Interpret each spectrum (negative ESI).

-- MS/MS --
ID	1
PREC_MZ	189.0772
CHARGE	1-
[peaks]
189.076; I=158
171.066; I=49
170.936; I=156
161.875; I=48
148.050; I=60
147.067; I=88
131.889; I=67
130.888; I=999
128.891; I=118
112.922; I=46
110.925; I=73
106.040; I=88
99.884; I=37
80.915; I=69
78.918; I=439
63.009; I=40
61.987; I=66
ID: Ion formula probably C9H9N4O-. A better scan would help confirm this. Much of the strong signal is not assigned to this ion. RT = 9.4 min CE 35.

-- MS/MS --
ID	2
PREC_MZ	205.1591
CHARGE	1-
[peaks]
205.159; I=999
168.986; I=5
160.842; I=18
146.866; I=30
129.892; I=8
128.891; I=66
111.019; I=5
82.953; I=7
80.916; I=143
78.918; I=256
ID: Likely inorganic or metal-containing ion. Estimated probability 0.80. RT = 9.4 min CE 35.

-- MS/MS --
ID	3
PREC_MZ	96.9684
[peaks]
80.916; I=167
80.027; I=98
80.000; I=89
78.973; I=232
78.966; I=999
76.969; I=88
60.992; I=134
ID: Likely inorganic or metal-containing ion. Estimated probability 0.80. RT = 9.5 min CE 35.

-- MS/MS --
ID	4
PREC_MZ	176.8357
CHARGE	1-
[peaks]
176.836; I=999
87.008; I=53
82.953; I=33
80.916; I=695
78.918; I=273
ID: Likely inorganic or metal-containing ion. Estimated probability 0.80. RT = 9.5 min CE 35.

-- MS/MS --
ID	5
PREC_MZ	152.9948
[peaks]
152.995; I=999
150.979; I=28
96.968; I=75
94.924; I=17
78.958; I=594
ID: Likely inorganic or metal-containing ion. Estimated probability 0.80. RT = 9.5 min CE 35.

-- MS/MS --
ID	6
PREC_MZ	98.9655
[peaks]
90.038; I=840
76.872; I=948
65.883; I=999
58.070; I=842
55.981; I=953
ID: Likely inorganic or metal-containing ion. Estimated probability 0.65. RT = 9.5 min CE 35.

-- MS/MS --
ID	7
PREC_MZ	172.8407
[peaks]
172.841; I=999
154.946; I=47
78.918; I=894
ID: Likely inorganic or metal-containing ion. Estimated probability 0.80. RT = 9.5 min CE 35.

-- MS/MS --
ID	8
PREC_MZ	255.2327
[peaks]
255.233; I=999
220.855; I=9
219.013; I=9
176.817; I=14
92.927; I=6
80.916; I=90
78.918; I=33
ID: C16H31O2-; most likely C16H32O2 as [M-H]-. No structure assigned. RT = 9.6 min CE 35.

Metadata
MS platform: Q Exactive
Run details: method: HILIC negative mode DDA; run type: pooled QC; material: Marine particulate matter; chromatography: HILIC; SeQuant ZIC- pHILIC (150 x 2.1mm,5um)
Dataset: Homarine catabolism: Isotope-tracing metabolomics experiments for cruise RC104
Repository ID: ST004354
